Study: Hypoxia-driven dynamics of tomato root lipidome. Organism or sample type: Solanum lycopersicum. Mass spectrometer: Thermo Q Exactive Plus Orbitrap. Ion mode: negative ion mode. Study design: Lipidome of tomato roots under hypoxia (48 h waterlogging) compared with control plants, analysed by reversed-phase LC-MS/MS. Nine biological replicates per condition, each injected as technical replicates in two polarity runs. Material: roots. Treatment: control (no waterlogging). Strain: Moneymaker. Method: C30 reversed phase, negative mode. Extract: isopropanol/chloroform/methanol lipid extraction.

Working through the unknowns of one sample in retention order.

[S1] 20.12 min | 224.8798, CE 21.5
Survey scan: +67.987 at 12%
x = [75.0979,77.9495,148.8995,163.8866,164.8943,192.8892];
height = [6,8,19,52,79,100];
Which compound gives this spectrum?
Likely inorganic or metal-containing ion.

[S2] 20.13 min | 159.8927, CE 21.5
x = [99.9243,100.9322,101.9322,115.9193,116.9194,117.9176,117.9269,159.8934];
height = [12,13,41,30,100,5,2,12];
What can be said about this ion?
Likely inorganic or metal-containing ion. The spectrum may be mixed.

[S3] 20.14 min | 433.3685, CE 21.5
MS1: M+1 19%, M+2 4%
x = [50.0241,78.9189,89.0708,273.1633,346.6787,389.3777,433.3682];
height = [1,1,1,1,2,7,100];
label = ["","","","","","C27H49O-","C28H49O3- precursor"]
What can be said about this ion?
Composition C28H49O3-; not identified further. This scan alone may not settle the call.

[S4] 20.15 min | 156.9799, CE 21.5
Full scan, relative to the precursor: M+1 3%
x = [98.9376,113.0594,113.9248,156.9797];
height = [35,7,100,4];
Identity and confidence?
Likely inorganic or metal-containing ion.

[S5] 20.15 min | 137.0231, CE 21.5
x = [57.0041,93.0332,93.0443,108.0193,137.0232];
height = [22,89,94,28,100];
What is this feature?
Likely inorganic or metal-containing ion. This scan alone may not settle the call. The spectrum may be mixed.

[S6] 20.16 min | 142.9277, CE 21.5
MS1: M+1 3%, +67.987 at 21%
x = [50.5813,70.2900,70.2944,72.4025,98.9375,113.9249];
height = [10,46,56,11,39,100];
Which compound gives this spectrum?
Likely inorganic or metal-containing ion. This scan alone may not settle the call.

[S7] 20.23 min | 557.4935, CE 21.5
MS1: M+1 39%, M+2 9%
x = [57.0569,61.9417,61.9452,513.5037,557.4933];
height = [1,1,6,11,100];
label = ["","","","C36H65O-","C37H65O3- precursor"]
Identity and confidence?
Likely formula C37H66O3 ([M-H]-, ion C37H65O3-).

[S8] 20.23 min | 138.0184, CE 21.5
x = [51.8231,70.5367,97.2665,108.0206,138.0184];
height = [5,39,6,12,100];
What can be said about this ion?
Likely inorganic or metal-containing ion. This scan alone may not settle the call.

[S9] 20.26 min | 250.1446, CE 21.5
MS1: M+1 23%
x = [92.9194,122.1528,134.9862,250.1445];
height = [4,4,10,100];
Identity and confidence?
Likely inorganic or metal-containing ion. This scan alone may not settle the call.

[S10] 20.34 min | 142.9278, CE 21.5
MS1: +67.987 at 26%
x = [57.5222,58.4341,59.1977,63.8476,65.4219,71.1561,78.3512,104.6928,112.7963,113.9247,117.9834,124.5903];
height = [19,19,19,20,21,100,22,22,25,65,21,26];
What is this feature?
Likely inorganic or metal-containing ion. This scan alone may not settle the call.

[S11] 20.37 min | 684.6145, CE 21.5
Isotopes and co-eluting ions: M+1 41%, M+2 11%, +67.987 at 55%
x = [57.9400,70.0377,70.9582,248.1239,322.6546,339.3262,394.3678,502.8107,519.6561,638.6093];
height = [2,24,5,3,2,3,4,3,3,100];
label = ["","","","","","","C25H48NO2-","","","C40H80NO4-"]
What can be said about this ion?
Composition C41H82NO6-; not identified further. Likely class: Sphingolipids. This scan alone may not settle the call.

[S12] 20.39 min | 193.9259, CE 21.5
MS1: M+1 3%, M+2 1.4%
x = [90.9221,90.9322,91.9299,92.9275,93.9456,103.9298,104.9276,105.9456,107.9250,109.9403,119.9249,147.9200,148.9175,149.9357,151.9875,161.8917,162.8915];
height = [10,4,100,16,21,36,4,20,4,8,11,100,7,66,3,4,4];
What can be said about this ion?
Likely inorganic or metal-containing ion.

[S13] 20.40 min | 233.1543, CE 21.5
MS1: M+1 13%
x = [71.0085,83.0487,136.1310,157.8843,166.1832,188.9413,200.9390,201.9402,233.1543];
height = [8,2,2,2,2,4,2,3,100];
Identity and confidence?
Likely inorganic or metal-containing ion. This scan alone may not settle the call.

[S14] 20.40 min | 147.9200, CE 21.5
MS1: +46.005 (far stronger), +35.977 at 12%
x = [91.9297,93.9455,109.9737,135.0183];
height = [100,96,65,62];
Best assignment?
Likely inorganic or metal-containing ion.

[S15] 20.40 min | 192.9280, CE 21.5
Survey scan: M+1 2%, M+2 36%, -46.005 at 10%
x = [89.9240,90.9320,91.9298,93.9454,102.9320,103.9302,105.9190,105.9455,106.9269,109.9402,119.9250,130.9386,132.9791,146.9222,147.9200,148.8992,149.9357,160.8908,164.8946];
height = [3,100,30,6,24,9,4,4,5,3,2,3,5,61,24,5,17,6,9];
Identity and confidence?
Likely inorganic or metal-containing ion.
